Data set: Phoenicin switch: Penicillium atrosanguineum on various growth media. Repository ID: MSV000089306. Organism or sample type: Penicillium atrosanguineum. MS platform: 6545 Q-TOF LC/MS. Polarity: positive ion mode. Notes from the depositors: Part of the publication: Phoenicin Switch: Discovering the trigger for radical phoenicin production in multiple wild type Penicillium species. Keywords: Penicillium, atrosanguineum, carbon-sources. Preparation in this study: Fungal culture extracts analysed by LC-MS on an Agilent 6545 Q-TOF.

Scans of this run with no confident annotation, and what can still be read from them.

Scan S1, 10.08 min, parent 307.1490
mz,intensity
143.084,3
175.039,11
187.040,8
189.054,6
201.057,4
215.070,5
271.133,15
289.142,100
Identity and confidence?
Unknown.

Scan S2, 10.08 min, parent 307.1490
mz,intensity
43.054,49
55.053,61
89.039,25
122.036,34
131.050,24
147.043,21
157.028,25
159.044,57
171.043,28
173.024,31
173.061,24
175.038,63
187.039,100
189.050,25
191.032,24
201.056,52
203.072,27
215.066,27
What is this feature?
Small ions: 89.039 C7H5+, 43.054 C3H7+.

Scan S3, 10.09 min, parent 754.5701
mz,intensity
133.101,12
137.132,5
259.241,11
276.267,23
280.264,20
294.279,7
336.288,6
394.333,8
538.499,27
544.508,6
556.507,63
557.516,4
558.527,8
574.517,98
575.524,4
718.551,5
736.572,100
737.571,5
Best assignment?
Small ions: 137.132 C10H17+, 133.101 C10H13+.

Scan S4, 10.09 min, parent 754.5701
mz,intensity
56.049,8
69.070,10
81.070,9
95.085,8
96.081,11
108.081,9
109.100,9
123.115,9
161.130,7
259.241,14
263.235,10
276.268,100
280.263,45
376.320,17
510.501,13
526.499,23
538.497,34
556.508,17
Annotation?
Small ions: 108.081 C7H10N+, 96.081 C6H10N+, 95.085 C7H11+, 81.070 C6H9+, 69.070 C5H9+, 56.049 C3H6N+.

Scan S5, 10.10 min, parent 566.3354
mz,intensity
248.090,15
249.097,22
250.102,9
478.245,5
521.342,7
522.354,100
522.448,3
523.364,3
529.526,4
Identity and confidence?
Formula candidates: C27H54NO7P2+ (81% of fragment height).

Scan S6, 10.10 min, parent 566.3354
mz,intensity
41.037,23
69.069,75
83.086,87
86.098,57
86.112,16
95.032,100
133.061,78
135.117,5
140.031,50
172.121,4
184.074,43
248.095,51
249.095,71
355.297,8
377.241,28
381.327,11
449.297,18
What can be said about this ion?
Small ions: 135.117 C10H15+, 83.086 C6H11+.

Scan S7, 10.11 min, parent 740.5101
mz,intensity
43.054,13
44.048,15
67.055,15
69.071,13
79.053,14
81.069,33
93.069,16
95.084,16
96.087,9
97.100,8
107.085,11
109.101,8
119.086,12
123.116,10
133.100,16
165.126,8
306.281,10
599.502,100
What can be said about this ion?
Small ions: 119.086 C9H11+, 109.101 C8H13+, 97.100 C7H13+, 93.069 C7H9+, 81.069 C6H9+, 69.071 C5H9+, 67.055 C5H7+, 43.054 C3H7+. Formula candidates: C44H70NO8+ (82% of fragment height).

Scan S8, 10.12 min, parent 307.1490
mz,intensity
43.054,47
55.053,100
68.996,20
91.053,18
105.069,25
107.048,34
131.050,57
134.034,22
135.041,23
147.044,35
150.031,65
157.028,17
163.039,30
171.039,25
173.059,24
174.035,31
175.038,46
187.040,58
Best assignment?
Small ions: 105.069 C8H9+, 55.053 C4H7+, 43.054 C3H7+.

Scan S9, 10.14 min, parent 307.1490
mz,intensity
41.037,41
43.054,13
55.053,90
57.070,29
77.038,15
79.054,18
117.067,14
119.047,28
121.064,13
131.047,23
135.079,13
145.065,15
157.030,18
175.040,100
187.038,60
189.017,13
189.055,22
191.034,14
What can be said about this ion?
Small ions: 79.054 C6H7+, 77.038 C6H5+, 57.070 C4H9+, 55.053 C4H7+, 43.054 C3H7+.

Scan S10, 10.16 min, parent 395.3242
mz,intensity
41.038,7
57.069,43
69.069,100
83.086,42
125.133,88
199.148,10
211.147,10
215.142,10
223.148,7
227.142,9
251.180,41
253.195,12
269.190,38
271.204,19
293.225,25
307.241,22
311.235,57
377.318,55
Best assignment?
Small ions: 125.133 C9H17+, 83.086 C6H11+, 69.069 C5H9+, 57.069 C4H9+, 41.038 C3H5+. Formula candidates: C23H43N2O3+ (54% of fragment height).

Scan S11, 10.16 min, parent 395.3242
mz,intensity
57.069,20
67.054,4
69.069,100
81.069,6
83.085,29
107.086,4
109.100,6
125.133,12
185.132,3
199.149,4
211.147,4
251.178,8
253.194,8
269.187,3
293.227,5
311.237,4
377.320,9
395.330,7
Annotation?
Small ions: 125.133 C9H17+, 83.085 C6H11+, 81.069 C6H9+, 69.069 C5H9+, 57.069 C4H9+. Formula candidates: C23H43N2O3+ (75% of fragment height).

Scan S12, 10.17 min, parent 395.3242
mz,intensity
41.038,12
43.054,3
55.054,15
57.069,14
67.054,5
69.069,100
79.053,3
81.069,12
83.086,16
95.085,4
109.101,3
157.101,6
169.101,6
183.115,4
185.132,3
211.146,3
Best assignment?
Small ions: 169.101 C13H13+, 157.101 C12H13+, 83.086 C6H11+, 81.069 C6H9+, 69.069 C5H9+, 67.054 C5H7+, 57.069 C4H9+, 55.054 C4H7+, 41.038 C3H5+. Formula candidates: C23H43N2O3+ (90% of fragment height).

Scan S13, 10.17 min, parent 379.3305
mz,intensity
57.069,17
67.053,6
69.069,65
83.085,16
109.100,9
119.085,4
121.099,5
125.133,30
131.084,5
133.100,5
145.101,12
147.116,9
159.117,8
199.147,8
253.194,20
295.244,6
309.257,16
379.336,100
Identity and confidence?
Small ions: 159.117 C12H15+, 147.116 C11H15+, 145.101 C11H13+, 133.100 C10H13+, 125.133 C9H17+, 119.085 C9H11+, 109.100 C8H13+, 83.085 C6H11+, 69.069 C5H9+, 57.069 C4H9+. Formula candidates: C23H43N2O2+ (73% of fragment height).

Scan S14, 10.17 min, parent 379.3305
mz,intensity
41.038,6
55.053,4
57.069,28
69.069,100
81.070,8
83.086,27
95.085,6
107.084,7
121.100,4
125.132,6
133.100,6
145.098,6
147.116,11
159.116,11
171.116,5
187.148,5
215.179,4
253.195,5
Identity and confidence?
Small ions: 159.116 C12H15+, 147.116 C11H15+, 125.132 C9H17+, 83.086 C6H11+, 81.070 C6H9+, 69.069 C5H9+, 57.069 C4H9+, 41.038 C3H5+.

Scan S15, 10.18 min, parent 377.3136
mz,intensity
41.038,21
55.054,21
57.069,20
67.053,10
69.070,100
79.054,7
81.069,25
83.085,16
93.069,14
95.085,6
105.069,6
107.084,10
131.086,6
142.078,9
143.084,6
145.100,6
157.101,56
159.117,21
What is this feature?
Small ions: 159.117 C12H15+, 157.101 C12H13+, 145.100 C11H13+, 131.086 C10H11+, 105.069 C8H9+, 95.085 C7H11+, 93.069 C7H9+, 83.085 C6H11+, 81.069 C6H9+, 79.054 C6H7+, 69.070 C5H9+, 57.069 C4H9+, 55.054 C4H7+, 41.038 C3H5+. Formula candidates: C23H41N2O2+ (97% of fragment height).

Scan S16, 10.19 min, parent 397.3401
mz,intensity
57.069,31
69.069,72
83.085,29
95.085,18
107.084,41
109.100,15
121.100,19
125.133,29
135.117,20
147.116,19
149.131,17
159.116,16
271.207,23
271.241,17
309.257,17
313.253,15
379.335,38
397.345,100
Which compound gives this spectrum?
Small ions: 159.116 C12H15+, 135.117 C10H15+, 125.133 C9H17+, 95.085 C7H11+, 83.085 C6H11+, 69.069 C5H9+, 57.069 C4H9+.

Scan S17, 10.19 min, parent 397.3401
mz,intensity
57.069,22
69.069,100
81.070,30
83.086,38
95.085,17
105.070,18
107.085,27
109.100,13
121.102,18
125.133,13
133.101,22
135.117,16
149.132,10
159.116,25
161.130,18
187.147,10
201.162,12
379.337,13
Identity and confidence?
Small ions: 159.116 C12H15+, 149.132 C11H17+, 135.117 C10H15+, 133.101 C10H13+, 125.133 C9H17+, 121.102 C9H13+, 107.085 C8H11+, 105.070 C8H9+, 95.085 C7H11+, 83.086 C6H11+, 81.070 C6H9+, 69.069 C5H9+, 57.069 C4H9+. Formula candidates: C23H45N2O3+ (87% of fragment height).

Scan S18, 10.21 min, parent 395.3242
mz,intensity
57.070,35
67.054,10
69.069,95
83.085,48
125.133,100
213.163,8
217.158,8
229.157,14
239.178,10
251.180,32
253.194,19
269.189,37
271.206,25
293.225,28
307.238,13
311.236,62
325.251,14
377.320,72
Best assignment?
Small ions: 125.133 C9H17+, 83.085 C6H11+, 69.069 C5H9+, 67.054 C5H7+, 57.070 C4H9+.

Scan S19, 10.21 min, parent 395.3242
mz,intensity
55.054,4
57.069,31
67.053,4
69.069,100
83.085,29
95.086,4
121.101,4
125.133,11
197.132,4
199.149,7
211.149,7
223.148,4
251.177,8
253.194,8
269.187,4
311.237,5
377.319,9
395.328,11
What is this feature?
Small ions: 125.133 C9H17+, 83.085 C6H11+, 69.069 C5H9+, 57.069 C4H9+. Formula candidates: C23H43N2O3+ (71% of fragment height).

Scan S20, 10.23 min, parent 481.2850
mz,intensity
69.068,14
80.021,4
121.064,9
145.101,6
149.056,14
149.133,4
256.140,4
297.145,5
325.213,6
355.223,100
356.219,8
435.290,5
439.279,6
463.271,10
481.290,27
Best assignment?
Small ions: 145.101 C11H13+. Formula candidates: C23H42N2NaO7+ (77% of fragment height); C20H41N4O9+ (76% of fragment height).

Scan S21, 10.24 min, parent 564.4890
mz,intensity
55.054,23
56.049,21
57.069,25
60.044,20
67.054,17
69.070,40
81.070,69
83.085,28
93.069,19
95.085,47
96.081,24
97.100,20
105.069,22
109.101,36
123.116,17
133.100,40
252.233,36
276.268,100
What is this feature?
Small ions: 133.100 C10H13+, 109.101 C8H13+, 105.069 C8H9+, 97.100 C7H13+, 96.081 C6H10N+, 95.085 C7H11+, 93.069 C7H9+, 83.085 C6H11+, 81.070 C6H9+, 69.070 C5H9+, 67.054 C5H7+, 60.044 C2H6NO+, 57.069 C4H9+, 56.049 C3H6N+, 55.054 C4H7+. Formula candidates: C37H62N3O+ (100% of fragment height).

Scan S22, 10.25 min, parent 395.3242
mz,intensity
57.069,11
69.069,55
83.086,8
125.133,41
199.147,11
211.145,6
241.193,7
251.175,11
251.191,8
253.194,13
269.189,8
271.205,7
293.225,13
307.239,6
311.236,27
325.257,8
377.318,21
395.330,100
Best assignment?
Small ions: 125.133 C9H17+, 83.086 C6H11+, 57.069 C4H9+.

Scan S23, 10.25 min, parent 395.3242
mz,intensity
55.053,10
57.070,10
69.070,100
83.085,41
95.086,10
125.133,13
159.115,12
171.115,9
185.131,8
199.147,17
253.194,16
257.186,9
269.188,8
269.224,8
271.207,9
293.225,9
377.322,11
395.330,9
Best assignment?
Small ions: 125.133 C9H17+, 95.086 C7H11+, 83.085 C6H11+, 69.070 C5H9+, 57.070 C4H9+. Formula candidates: C23H43N2O3+ (61% of fragment height).

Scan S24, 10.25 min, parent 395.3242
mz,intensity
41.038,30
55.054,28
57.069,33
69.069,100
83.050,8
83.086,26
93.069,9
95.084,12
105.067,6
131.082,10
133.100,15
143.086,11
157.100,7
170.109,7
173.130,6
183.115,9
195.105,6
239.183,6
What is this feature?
Small ions: 157.100 C12H13+, 143.086 C11H11+, 93.069 C7H9+, 83.086 C6H11+, 83.050 C5H7O+, 69.069 C5H9+, 55.054 C4H7+, 41.038 C3H5+.

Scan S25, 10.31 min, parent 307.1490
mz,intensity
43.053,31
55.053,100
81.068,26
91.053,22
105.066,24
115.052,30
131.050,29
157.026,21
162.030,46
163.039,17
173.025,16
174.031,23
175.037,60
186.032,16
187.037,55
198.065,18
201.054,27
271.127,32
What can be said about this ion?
Precursor loses 2 H2O to 271.127. Small ions: 43.053 C3H7+.
